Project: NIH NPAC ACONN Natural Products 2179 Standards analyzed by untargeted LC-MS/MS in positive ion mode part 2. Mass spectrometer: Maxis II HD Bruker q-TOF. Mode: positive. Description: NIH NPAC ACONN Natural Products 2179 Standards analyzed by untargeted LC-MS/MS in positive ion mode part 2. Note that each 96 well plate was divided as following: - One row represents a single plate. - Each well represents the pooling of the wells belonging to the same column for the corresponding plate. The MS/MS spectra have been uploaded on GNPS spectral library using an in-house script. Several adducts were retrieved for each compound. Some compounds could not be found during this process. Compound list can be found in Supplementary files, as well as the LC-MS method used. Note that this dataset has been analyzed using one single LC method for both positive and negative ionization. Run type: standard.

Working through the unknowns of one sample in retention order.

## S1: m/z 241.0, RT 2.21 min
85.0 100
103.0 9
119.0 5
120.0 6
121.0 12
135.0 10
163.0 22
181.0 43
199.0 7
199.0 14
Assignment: Likely inorganic or metal-containing ion. Estimated probability 0.80.

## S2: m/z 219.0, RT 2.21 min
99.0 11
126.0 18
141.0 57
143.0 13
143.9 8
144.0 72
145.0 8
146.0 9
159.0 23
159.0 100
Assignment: Likely inorganic or metal-containing ion. This scan alone may not settle the call. Estimated probability 0.72.

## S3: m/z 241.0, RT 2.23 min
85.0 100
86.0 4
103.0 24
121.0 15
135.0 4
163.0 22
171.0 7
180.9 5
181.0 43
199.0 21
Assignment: Likely inorganic or metal-containing ion. Estimated probability 0.80.

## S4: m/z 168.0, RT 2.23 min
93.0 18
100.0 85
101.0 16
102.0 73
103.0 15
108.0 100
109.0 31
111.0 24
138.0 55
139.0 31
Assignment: Reads as magnesium adduct ion (MgC5H8N2OS+). Estimated probability 0.67.

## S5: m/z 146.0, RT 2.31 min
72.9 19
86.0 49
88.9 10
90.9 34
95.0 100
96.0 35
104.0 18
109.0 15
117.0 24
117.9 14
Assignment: Likely inorganic or metal-containing ion. This scan alone may not settle the call. Estimated probability 0.75.

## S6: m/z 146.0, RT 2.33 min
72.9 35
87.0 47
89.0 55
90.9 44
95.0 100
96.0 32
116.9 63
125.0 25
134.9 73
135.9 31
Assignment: Likely inorganic or metal-containing ion. This scan alone may not settle the call. Estimated probability 0.76.

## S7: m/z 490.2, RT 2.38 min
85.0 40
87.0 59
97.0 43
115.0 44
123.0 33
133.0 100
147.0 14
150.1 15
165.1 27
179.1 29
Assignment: Likely CC(C)=CCc1cc(OC2OC(COC3OCC(O)(CO)C3O)C(O)C(O)C2O)ccc1O or a close isomer (C22H32O11, [M+NH4]+). Likely class: Organooxygen compounds. Estimated probability 0.75.
Chance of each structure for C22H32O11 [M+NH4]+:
- CC(C)=CCc1cc(OC2OC(COC3OCC(O)(CO)C3O)C(O)C(O)C2O)ccc1O 0.32
- CC(C)=CCc1cccc(OC2OC(COC3OCC(O)(CO)C3O)C(O)C(O)C2O)c1O (in silico) 0.05
- other 0.63

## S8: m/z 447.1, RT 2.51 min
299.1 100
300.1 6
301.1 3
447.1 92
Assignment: [M+Na]+ of C20H24O10; a weak lead is C=C(C(=O)OCC1OC(OC(=O)C=Cc2ccccc2)C(O)C(O)C1O)C(O)CO or something close to it. Estimated probability 0.57.
Chance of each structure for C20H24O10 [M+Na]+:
- C=C(C(=O)OCC1OC(OC(=O)C=Cc2ccccc2)C(O)C(O)C1O)C(O)CO 0.57
- other 0.43

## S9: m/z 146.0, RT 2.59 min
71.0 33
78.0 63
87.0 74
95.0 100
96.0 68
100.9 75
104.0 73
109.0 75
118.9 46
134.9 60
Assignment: Likely inorganic or metal-containing ion. This scan alone may not settle the call. Estimated probability 0.71.

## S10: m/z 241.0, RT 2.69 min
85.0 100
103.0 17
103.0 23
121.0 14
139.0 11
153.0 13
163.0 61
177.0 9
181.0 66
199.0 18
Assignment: Likely inorganic or metal-containing ion. Estimated probability 0.80.

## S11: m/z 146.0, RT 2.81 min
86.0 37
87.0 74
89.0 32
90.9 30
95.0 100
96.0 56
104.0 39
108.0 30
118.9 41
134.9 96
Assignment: Likely inorganic or metal-containing ion. This scan alone may not settle the call. Estimated probability 0.69.

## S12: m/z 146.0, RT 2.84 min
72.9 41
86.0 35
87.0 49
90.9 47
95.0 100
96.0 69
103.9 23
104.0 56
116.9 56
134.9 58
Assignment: Likely inorganic or metal-containing ion. This scan alone may not settle the call. Estimated probability 0.75.

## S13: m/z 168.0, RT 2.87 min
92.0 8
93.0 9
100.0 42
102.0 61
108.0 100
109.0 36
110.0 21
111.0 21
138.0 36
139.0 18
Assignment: Reads as magnesium adduct ion (MgC5H8N2OS+). Estimated probability 0.67.

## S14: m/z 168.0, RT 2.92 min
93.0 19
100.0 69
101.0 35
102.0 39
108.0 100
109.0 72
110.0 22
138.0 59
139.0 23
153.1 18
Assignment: Reads as magnesium adduct ion (MgC5H8N2OS+). Estimated probability 0.67.

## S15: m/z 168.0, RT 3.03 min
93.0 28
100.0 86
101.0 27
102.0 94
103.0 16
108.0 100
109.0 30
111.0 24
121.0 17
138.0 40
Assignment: Reads as magnesium adduct ion (MgC5H8N2OS+). Estimated probability 0.67.

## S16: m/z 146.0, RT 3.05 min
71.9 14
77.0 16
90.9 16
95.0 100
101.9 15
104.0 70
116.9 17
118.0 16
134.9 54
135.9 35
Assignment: Likely inorganic or metal-containing ion. This scan alone may not settle the call. Estimated probability 0.70.

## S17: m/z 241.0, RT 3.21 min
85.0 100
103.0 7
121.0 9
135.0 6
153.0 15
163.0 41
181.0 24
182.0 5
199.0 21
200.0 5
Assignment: Likely inorganic or metal-containing ion. Estimated probability 0.80.

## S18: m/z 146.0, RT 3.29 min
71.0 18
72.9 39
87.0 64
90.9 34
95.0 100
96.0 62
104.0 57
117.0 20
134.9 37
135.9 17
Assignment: Likely inorganic or metal-containing ion. This scan alone may not settle the call. Estimated probability 0.59.

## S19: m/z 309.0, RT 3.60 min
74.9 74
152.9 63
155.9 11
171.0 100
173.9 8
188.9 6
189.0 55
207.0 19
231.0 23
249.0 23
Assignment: Likely inorganic or metal-containing ion. Estimated probability 0.80.

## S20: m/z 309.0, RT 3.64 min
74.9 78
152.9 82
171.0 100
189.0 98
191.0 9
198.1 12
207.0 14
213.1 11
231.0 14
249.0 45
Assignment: Likely inorganic or metal-containing ion. Estimated probability 0.80.

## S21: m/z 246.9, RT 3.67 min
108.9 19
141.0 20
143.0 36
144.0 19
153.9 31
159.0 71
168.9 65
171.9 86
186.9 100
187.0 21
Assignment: Likely inorganic or metal-containing ion. This scan alone may not settle the call. Estimated probability 0.74.

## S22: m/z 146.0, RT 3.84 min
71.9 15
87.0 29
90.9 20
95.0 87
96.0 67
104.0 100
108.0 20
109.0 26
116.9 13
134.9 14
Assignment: Likely inorganic or metal-containing ion. This scan alone may not settle the call. Estimated probability 0.71.

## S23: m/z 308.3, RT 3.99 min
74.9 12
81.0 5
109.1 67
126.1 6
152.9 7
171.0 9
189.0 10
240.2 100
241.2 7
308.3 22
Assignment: C18H34N3O+; most likely C18H33N3O as [M+H]+. No structure assigned. Likely class: Fatty Acyls. Estimated probability 0.77.
Chance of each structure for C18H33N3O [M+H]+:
- CCCCCCCCCCCC(=O)NCCCn1cccn1 (in silico) 0.16
- other 0.84

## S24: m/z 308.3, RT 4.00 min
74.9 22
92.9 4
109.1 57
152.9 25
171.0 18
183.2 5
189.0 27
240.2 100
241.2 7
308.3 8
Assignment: C18H34N3O+; most likely C18H33N3O as [M+H]+. No structure assigned. Likely class: Fatty Acyls. Estimated probability 0.76.
Chance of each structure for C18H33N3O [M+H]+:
- CCCCCCCCCCCC(=O)NCCCn1cccn1 (in silico) 0.16
- other 0.84

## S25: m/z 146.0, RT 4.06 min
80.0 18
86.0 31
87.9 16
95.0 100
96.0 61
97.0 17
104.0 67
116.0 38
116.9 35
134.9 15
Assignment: Likely inorganic or metal-containing ion. This scan alone may not settle the call. Estimated probability 0.65.

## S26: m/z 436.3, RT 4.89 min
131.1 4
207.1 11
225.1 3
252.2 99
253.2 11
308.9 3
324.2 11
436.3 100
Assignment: Ion formula probably C23H43NNaO5+. Estimated probability 0.66.

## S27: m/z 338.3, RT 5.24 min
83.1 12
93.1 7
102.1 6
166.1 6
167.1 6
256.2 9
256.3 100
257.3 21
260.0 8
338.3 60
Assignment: A weak lead: FA 22:1 amide, C22H43NO, [M+H]+. This scan alone may not settle the call. Estimated probability 0.59.

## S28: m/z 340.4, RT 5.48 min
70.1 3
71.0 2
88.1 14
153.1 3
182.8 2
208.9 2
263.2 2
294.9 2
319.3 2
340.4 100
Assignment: Ion formula probably C22H46NO+. This scan alone may not settle the call.

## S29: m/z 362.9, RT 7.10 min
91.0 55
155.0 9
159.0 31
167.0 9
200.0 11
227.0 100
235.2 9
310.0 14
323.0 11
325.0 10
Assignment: Likely inorganic or metal-containing ion. Estimated probability 0.80.

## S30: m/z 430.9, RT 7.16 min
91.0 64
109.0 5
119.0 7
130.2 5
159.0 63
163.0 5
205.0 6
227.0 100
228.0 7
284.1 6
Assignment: Likely inorganic or metal-containing ion. Estimated probability 0.80.

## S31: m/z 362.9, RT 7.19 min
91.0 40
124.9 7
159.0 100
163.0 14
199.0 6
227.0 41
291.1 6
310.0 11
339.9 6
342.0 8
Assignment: Likely inorganic or metal-containing ion. Estimated probability 0.80.

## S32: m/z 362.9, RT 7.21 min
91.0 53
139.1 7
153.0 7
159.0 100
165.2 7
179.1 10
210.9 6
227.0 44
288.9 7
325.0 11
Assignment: Reads as salt cluster ion (C5H5O10Na6+). Estimated probability 0.97.

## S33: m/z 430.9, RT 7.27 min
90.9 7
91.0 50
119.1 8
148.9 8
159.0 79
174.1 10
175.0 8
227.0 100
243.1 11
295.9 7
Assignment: Likely inorganic or metal-containing ion. Estimated probability 0.80.

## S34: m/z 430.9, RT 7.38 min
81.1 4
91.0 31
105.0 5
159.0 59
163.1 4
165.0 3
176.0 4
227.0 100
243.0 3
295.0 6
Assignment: Likely inorganic or metal-containing ion. Estimated probability 0.80.
